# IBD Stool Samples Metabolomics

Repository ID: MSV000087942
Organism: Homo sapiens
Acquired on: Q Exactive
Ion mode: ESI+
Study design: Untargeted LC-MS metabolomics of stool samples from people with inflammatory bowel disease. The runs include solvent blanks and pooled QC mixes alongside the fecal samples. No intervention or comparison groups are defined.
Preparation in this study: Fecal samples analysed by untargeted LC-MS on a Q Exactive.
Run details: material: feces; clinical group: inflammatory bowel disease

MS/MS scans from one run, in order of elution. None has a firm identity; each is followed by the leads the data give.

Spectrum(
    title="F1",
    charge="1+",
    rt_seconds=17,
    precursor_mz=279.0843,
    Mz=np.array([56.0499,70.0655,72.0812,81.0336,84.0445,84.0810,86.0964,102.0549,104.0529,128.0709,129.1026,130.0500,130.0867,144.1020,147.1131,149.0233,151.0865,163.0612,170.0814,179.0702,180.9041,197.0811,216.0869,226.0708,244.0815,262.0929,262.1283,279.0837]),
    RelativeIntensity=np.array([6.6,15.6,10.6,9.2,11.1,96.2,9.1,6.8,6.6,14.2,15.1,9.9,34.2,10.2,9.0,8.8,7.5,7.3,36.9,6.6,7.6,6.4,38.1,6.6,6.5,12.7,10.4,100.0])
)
Low-mass fragments fit 170.0814 C8H12NO3+, 149.0233 C8H5O3+, 147.1131 C6H15N2O2+, 144.1020 C7H14NO2+, 130.0867 C6H12NO2+, 130.0500 C5H8NO3+, 129.1026 C6H13N2O+, 128.0709 C6H10NO2+, 102.0549 C4H8NO2+, 86.0964 C5H12N+, 84.0810 C5H10N+, 84.0445 C4H6NO+, 81.0336 C5H5O+, 72.0812 C4H10N+, 70.0655 C4H8N+, 56.0499 C3H6N+. Often a marker: 84.0810 (lysine or pipecolate immonium), 70.0655 (proline immonium); isomers are possible. Formula: undetermined. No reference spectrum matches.

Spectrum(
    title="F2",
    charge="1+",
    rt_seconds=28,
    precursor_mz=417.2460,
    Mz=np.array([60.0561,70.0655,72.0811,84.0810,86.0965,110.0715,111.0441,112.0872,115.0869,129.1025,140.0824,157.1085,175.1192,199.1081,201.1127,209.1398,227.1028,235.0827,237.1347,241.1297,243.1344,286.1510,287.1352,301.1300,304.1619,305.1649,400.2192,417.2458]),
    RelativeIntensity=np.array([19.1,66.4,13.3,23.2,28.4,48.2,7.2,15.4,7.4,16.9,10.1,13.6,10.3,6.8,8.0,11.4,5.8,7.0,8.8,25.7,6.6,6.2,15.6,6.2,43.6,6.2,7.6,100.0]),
    annotation=["","C4H8N+","C4H10N+","C5H10N+","C5H12N+","C5H8N3+","C6H7O2+","C5H10N3+","C5H11N2O+","C6H13N2O+","C6H10N3O+","C6H13N4O+","C6H15N4O2+","C9H15N2O3+","C10H17O4+","","C10H15N2O4+","","","C10H17N4O3+","","C11H20N5O4+","C11H19N4O5+","","C11H22N5O5+","","C17H30N5O6+","C17H33N6O6+ precursor"]
)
Tentatively isoleucylglutamylarginine, CCC(C)C(N)C(=O)NC(CCC(=O)O)C(=O)NC(CCCN=C(N)N)C(=O)O or a related isomer (C17H32N6O6, [M+H]+).

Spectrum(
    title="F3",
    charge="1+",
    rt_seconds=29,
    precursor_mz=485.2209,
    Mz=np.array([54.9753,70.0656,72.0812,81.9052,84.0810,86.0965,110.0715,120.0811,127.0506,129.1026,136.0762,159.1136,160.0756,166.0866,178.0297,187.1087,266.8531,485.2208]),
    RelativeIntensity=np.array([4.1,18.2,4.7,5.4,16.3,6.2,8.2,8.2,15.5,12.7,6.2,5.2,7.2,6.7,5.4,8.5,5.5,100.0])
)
Low-mass fragments fit 166.0866 C9H12NO2+, 160.0756 C10H10NO+, 159.1136 C7H15N2O2+, 136.0762 C8H10NO+, 129.1026 C6H13N2O+, 127.0506 C5H7N2O2+, 120.0811 C8H10N+, 110.0715 C5H8N3+, 86.0965 C5H12N+, 84.0810 C5H10N+, 72.0812 C4H10N+, 70.0656 C4H8N+. Often a marker: 136.0762 (tyrosine immonium), 120.0811 (phenylalanine immonium), 110.0715 (histidine immonium); isomers are possible. Formula: undetermined. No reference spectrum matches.

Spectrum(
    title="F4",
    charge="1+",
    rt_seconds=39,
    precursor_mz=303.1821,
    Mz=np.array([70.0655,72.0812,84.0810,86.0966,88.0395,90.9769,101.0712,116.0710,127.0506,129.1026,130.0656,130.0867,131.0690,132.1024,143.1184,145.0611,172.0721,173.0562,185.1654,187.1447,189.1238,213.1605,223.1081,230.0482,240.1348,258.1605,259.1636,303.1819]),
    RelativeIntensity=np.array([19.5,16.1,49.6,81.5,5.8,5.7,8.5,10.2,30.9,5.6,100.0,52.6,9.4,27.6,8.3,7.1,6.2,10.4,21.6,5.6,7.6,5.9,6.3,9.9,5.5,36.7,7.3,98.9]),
    annotation=["C4H8N+","C4H10N+","C5H10N+","C5H12N+","C3H6NO2+","","C4H9N2O+","C5H10NO2+","C5H7N2O2+","C6H13N2O+","C9H8N+","C6H12NO2+","","C6H14NO2+","C7H15N2O+","","","","","C9H19N2O2+","","","","","","C15H20N3O+","","C16H23N4O2+ precursor"]
)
Tentative composition C16H23N4O2+.

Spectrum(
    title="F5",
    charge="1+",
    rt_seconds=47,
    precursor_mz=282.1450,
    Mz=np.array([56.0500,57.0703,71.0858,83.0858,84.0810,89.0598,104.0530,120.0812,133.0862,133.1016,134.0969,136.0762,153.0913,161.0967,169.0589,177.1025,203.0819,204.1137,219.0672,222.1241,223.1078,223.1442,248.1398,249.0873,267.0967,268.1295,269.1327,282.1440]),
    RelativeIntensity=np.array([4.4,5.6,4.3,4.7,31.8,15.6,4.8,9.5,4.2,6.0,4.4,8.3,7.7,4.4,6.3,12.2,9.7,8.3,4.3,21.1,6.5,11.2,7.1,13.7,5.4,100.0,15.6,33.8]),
    annotation=["C3H6N+","C4H9+","C5H11+","C6H11+","C5H10N+","C4H9O2+","","C8H10N+","C6H13O3+","C10H13+","C9H12N+","C8H10NO+","C9H13O2+","C11H13O+","","C10H13N2O+","C11H11N2O2+","C11H14N3O+","","C11H16N3O2+","C11H15N2O3+","C12H19N2O2+","","","","C12H18N3O4+","","C13H20N3O4+ precursor"]
)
Tentative composition C13H20N3O4+.
Possible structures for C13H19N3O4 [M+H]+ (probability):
  COC(=O)c1ccc(NCCCCC(N)C(=O)O)cn1 (in silico) (0.17)
  none of these (0.83)

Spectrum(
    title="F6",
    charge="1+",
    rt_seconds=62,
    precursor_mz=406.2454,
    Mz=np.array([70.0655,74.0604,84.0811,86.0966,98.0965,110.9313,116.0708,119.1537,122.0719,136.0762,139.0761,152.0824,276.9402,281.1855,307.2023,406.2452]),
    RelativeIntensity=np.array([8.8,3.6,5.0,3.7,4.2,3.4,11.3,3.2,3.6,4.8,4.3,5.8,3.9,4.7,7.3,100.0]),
    annotation=["C4H8N+","C3H8NO+","C5H10N+","C5H12N+","C6H12N+","","C5H10NO2+","","C6H8N3+","C8H10NO+","C8H11O2+","C7H10N3O+","","C13H23N5O2+•","C17H27N2O3+","C20H32N5O4+ precursor"]
)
Tentative composition C20H32N5O4+.

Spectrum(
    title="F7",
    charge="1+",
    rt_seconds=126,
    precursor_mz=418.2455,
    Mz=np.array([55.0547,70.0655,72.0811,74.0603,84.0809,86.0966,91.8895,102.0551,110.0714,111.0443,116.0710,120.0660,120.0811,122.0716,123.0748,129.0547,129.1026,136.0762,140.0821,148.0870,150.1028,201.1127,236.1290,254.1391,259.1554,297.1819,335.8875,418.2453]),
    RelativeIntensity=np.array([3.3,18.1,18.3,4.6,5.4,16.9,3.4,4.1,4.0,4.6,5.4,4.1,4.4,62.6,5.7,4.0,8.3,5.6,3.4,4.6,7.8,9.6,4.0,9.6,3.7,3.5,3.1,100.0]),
    annotation=["C4H7+","C4H8N+","C4H10N+","C3H8NO+","C5H10N+","C5H12N+","","C4H8NO2+","C5H8N3+","C6H7O2+","C5H10NO2+","C4H10NO3+","C8H10N+","C6H8N3+","","C6H9O3+","C6H13N2O+","C8H10NO+","C6H10N3O+","C8H10N3+","C8H12N3+","C10H17O4+","C13H18NO3+","C13H20NO4+","C14H19N4O+","C15H25N2O4+","","C21H32N5O4+ precursor"]
)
Tentatively O=C1C(O)C2(CCCC2)C(O)C(=O)N1CCCCN1CCN(c2ncccn2)CC1 or a related isomer (C21H31N5O4, [M+H]+).
Possible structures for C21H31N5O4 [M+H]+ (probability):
  O=C1C(O)C2(CCCC2)C(O)C(=O)N1CCCCN1CCN(c2ncccn2)CC1 (0.08)
  O=C1CC2(CCC(O)C2)C(O)C(=O)N1CCCCN1CCN(c2ncccn2)CC1 (0.07)
  none of these (0.85)

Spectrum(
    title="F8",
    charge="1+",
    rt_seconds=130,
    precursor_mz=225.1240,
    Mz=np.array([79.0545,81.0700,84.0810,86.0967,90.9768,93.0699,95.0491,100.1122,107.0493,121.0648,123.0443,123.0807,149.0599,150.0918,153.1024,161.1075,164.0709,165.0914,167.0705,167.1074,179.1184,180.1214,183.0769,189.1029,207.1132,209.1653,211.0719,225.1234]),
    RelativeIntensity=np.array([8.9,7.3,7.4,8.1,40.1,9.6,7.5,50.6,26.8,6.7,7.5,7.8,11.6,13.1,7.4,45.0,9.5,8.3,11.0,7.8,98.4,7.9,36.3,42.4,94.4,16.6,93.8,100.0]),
    annotation=["C6H7+","C6H9+","C5H10N+","C5H12N+","","C7H9+","C6H7O+","C6H14N+","C7H7O+","C8H9O+","C7H7O2+","C8H11O+","C9H9O2+","C9H12NO+","C8H13N2O+","C10H13N2+","C9H10NO2+","C10H13O2+","C9H11O3+","C10H15O2+","C10H15N2O+","","C8H11N2O3+","C11H13N2O+","C11H15N2O2+","","","C11H17N2O3+ precursor"]
)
C11H17N2O3+; most likely C11H16N2O3 as [M+H]+. No structure assigned.

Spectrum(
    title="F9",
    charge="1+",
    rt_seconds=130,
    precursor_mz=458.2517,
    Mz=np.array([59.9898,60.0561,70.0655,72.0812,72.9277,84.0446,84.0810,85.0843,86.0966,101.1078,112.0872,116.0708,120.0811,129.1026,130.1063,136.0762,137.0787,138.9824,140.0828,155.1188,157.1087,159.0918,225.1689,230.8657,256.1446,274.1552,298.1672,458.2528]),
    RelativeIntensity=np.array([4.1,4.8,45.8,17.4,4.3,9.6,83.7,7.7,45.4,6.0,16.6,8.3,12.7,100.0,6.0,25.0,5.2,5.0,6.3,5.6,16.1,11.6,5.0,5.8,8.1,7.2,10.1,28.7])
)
Low-mass fragments fit 159.0918 C10H11N2+, 157.1087 C6H13N4O+, 136.0762 C8H10NO+, 129.1026 C6H13N2O+, 120.0811 C8H10N+, 116.0708 C5H10NO2+, 112.0872 C5H10N3+, 101.1078 C5H13N2+, 86.0966 C5H12N+, 84.0810 C5H10N+, 84.0446 C4H6NO+, 72.0812 C4H10N+, 70.0655 C4H8N+. Often a marker: 136.0762 (tyrosine immonium), 86.0966 (leucine or isoleucine immonium), 84.0810 (lysine or pipecolate immonium); isomers are possible. Tentative formulas, best first: C22H32N7O4+ (score 0.08, explains 88%). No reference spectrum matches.

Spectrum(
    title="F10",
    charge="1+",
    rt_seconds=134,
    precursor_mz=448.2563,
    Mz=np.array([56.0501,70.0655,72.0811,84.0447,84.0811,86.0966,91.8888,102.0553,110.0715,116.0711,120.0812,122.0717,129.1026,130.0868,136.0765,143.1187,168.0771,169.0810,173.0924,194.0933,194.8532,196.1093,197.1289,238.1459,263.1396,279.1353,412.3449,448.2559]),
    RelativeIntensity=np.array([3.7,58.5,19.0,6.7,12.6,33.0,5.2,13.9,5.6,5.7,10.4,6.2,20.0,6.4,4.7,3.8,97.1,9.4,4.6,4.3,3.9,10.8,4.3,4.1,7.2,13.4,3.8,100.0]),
    annotation=["","C4H8N+","C4H10N+","C4H6NO+","C5H10N+","C5H12N+","","C4H8NO2+","C5H8N3+","C5H10NO2+","C8H10N+","C6H8N3+","C6H13N2O+","C6H12NO2+","C8H10NO+","","C7H10N3O2+","","C7H13N2O3+","C9H12N3O2+","","C9H14N3O2+","C10H17N2O2+","","C14H19N2O3+","C14H19N2O4+","","C22H34N5O5+ precursor"]
)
C22H34N5O5+; most likely C22H33N5O5 as [M+H]+. No structure assigned.
Possible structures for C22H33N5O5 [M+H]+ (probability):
  COc1nc(N2CCN(CCCCN3C(=O)CC4(CCCC4)C(O)C3=O)CC2)ncc1O (0.28)
  COc1nc(N2CCN(CCCCN3C(=O)CC4(CCC(O)C4)CC3=O)CC2)ncc1O (in silico) (0.06)
  none of these (0.66)

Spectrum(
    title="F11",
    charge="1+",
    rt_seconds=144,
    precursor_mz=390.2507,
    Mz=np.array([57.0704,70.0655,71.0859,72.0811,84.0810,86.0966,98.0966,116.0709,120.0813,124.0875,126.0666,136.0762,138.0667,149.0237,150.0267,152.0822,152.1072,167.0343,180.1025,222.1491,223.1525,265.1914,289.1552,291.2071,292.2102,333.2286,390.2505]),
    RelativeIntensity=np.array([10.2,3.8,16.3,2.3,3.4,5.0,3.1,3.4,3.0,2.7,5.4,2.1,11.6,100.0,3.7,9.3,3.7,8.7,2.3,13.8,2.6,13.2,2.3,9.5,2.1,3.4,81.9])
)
Low-mass fragments fit 152.0822 C7H10N3O+, 138.0667 C6H8N3O+, 126.0666 C5H8N3O+, 71.0859 C5H11+, 57.0704 C4H9+. Tentative formulas, best first: C20H32N5O3+ (score 0.43, explains 92%). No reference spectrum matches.

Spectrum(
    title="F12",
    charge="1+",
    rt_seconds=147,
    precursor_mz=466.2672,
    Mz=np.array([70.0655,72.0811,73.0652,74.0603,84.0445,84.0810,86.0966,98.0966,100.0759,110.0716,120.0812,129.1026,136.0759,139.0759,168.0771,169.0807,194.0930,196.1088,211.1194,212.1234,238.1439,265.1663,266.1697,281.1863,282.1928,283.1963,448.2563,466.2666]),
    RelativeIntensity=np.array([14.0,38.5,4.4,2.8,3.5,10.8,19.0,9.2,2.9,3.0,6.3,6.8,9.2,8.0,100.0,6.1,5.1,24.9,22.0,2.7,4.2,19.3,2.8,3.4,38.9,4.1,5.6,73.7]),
    annotation=["C4H8N+","C4H10N+","C4H9O+","","","C5H10N+","C5H12N+","C6H12N+","","","C8H10N+","C6H13N2O+","C8H10NO+","C8H11O2+","C7H10N3O2+","","C9H12N3O2+","C9H14N3O2+","C9H15N4O2+","","C13H20NO3+","C13H21N4O2+","","","C13H24N5O2+","","C22H34N5O5+","C22H36N5O6+ precursor"]
)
Tentative composition C22H36N5O6+. This ion alone may not settle the call.

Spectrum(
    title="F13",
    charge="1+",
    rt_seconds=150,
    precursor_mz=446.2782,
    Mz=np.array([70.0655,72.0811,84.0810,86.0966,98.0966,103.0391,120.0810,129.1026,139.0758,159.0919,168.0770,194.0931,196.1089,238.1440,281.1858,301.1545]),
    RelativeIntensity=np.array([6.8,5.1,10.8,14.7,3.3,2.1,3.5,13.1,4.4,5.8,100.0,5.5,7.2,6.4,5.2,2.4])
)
Low-mass fragments fit 168.0770 C7H10N3O2+, 159.0919 C10H11N2+, 129.1026 C6H13N2O+, 86.0966 C5H12N+, 84.0810 C5H10N+, 72.0811 C4H10N+, 70.0655 C4H8N+. Formula: undetermined. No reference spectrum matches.

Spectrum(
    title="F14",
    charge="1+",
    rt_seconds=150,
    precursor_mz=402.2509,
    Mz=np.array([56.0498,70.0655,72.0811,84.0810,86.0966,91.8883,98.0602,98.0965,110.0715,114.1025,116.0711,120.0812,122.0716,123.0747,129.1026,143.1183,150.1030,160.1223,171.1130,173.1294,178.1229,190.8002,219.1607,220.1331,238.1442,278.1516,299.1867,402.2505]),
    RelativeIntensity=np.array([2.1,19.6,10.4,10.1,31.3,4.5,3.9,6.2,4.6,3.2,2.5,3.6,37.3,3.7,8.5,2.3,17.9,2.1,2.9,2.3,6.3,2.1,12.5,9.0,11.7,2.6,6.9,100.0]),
    annotation=["C3H6N+","C4H8N+","C4H10N+","C5H10N+","C5H12N+","","C5H8NO+","C6H12N+","C5H8N3+","C5H12N3+","C5H10NO2+","C8H10N+","C6H8N3+","","C6H13N2O+","C7H15N2O+","C8H12N3+","","C8H15N2O2+","C8H17N2O2+","C11H16NO+","","C12H19N4+","C13H18NO2+","C13H20NO3+","","C17H23N4O+","C21H32N5O3+ precursor"]
)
Tentative composition C21H32N5O3+.
Possible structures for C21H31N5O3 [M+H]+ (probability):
  6-hydroxy buspirone, O=C1CC2(CCCC2)C(O)C(=O)N1CCCCN1CCN(c2ncccn2)CC1 (0.43)
  none of these (0.57)

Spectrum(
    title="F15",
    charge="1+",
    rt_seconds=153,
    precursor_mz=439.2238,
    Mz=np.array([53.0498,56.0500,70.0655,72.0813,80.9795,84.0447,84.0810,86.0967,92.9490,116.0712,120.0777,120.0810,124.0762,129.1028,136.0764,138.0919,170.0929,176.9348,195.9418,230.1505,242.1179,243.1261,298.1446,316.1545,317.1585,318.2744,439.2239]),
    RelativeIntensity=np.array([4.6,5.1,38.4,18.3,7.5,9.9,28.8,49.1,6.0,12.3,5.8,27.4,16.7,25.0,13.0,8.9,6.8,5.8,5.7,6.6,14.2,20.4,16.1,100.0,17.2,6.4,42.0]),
    annotation=["","C3H6N+","C4H8N+","C4H10N+","","C4H6NO+","C5H10N+","C5H12N+","","C5H10NO2+","","C8H10N+","C7H10NO+","C6H13N2O+","C8H10NO+","C8H12NO+","","","","","C15H16NO2+","C15H17NO2+•","C18H20NO3+","C18H22NO4+","","","C25H31N2O5+ precursor"]
)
Tentative composition C25H31N2O5+.

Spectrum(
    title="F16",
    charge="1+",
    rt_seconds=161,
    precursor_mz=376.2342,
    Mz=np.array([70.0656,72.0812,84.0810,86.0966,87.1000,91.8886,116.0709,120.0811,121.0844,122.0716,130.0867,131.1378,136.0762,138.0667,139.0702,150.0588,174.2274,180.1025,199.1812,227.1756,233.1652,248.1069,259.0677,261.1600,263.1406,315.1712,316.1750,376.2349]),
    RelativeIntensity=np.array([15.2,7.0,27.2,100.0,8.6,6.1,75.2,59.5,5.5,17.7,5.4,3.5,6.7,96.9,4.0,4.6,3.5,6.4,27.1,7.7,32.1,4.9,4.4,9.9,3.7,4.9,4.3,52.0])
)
Low-mass fragments fit 138.0667 C6H8N3O+, 136.0762 C8H10NO+, 130.0867 C6H12NO2+, 122.0716 C6H8N3+, 120.0811 C8H10N+, 116.0709 C5H10NO2+, 86.0966 C5H12N+, 84.0810 C5H10N+, 72.0812 C4H10N+, 70.0656 C4H8N+. Often a marker: 120.0811 (phenylalanine immonium), 86.0966 (leucine or isoleucine immonium), 84.0810 (lysine or pipecolate immonium); isomers are possible. Formula: undetermined. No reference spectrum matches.

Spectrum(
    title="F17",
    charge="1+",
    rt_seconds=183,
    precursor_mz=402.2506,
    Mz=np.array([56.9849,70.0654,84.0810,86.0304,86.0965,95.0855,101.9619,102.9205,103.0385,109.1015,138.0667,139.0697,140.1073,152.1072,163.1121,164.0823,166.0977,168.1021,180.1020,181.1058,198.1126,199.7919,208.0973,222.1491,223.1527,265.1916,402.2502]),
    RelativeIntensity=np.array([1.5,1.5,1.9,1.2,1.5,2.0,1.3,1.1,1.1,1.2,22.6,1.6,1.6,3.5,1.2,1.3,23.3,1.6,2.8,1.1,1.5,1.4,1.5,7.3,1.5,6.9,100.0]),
    annotation=["","C4H8N+","C5H10N+","","C5H12N+","C7H11+","","","C4H7O3+","C8H13+","C6H8N3O+","","C8H14NO+","C9H14NO+","C11H15O+","C8H10N3O+","C8H12N3O+","","C10H14NO2+","","C10H16NO3+","","C11H14NO3+","C13H20NO2+","","C15H25N2O2+","C21H32N5O3+ precursor"]
)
[M+H]+ of C21H31N5O3; best candidate, uncertain: O=C1CC2(CCCC2)CC(=O)N1CCCCN1CCN(c2ncc(O)cn2)CC1.
Possible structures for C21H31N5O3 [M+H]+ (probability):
  O=C1CC2(CCCC2)CC(=O)N1CCCCN1CCN(c2ncc(O)cn2)CC1 (0.70)
  none of these (0.30)

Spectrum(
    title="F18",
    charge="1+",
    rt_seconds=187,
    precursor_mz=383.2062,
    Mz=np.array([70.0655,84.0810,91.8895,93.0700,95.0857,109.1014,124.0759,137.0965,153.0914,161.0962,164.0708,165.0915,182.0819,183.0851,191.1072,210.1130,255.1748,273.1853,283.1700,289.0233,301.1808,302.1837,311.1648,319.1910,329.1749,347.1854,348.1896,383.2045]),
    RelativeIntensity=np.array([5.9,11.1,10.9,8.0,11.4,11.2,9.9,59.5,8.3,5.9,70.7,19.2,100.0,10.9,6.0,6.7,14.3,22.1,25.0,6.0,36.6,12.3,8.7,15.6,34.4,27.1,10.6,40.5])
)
Neutral losses: 2 H2O to 347.1854, 3 H2O to 329.1749, CH2O2 + H2O to 319.1910. Low-mass fragments fit 165.0915 C10H13O2+, 161.0962 C11H13O+, 153.0914 C9H13O2+, 137.0965 C9H13O+, 124.0759 C7H10NO+, 109.1014 C8H13+, 95.0857 C7H11+, 93.0700 C7H9+, 84.0810 C5H10N+, 70.0655 C4H8N+. Formula: undetermined. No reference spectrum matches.

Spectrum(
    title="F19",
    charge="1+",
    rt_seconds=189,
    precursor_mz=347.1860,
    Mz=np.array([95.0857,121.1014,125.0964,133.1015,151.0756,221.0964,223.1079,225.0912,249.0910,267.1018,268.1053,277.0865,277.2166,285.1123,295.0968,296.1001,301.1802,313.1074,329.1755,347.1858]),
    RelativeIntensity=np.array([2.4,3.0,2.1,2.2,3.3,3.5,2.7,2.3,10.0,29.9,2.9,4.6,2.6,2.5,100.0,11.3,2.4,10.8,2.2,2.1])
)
Ion formula C20H27O5+; adduct and structure open. A better scan would help confirm this. Much of the strong signal is not assigned to this ion.
